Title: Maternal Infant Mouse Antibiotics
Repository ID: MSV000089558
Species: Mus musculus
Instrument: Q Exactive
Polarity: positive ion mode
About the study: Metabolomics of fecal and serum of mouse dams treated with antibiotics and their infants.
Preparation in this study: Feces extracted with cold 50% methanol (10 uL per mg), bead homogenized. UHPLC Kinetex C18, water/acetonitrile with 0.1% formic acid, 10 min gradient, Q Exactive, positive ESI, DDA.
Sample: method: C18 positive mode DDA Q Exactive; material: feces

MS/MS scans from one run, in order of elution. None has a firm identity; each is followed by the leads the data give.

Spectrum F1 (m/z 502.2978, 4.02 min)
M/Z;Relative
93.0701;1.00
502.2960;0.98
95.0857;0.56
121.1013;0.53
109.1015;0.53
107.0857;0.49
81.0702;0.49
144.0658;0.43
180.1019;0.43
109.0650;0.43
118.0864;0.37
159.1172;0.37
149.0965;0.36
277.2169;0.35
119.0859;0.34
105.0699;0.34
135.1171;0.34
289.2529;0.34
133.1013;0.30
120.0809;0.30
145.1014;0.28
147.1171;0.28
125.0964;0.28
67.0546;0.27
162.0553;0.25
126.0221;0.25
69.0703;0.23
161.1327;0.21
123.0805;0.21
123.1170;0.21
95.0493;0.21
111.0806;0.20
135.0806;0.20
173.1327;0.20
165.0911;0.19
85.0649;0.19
Ion formula probably C27H45NNaO4S+. This ion alone may not settle the call. Confidence 0.80.
Peak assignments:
  502.2960 = precursor
  289.2529 = C20H33O+
  277.2169 = C18H29O2+
  180.1019 = C10H14NO2+
  173.1327 = C13H17+
  165.0911 = C10H13O2+
  162.0553 = C9H8NO2+
  161.1327 = C12H17+
  159.1172 = C12H15+
  149.0965 = C10H13O+
  147.1171 = C11H15+
  145.1014 = C11H13+
  144.0658 = C6H10NO3+
  135.1171 = C10H15+
  135.0806 = C9H11O+
  133.1013 = C10H13+
  126.0221 = C2H8NO3S+
  125.0964 = C8H13O+
  123.1170 = C9H15+
  123.0805 = C8H11O+
  120.0809 = C8H10N+
  119.0859 = C9H11+
  118.0864 = C5H12NO2+
  111.0806 = C7H11O+
  109.1015 = C8H13+
  109.0650 = C7H9O+
  107.0857 = C8H11+
  105.0699 = C8H9+
  95.0857 = C7H11+
  95.0493 = C6H7O+
  93.0701 = C7H9+
  85.0649 = C5H9O+
  81.0702 = C6H9+
  69.0703 = C5H9+
  67.0546 = C5H7+

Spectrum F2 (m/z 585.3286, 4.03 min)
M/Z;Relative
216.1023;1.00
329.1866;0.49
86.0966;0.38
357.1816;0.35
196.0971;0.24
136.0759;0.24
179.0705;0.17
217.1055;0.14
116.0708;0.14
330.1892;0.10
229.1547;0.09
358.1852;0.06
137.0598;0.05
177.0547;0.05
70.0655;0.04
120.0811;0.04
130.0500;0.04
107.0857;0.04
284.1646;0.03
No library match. Ranked ion formulas (unconfirmed): C31H45N4O7+ (96% of fragment height). By mass alone: 136.0759 C8H10NO+, 116.0708 C5H10NO2+, 86.0966 C5H12N+. Commonly read as 136.0759 (tyrosine immonium), 86.0966 (leucine or isoleucine immonium), though other structures fit.

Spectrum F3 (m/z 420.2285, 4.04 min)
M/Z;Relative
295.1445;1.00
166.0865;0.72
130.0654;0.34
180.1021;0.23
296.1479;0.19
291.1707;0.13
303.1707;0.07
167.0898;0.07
Ion formula probably C25H30N3O3+. Confidence 0.61.
Peak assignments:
  303.1707 = C17H23N2O3+ loss of C8H7N
  295.1445 = C18H19N2O2+ loss of C7H11NO
  291.1707 = C16H23N2O3+ loss of C9H7N
  180.1021 = C10H14NO2+
  166.0865 = C9H12NO2+
  130.0654 = C9H8N+
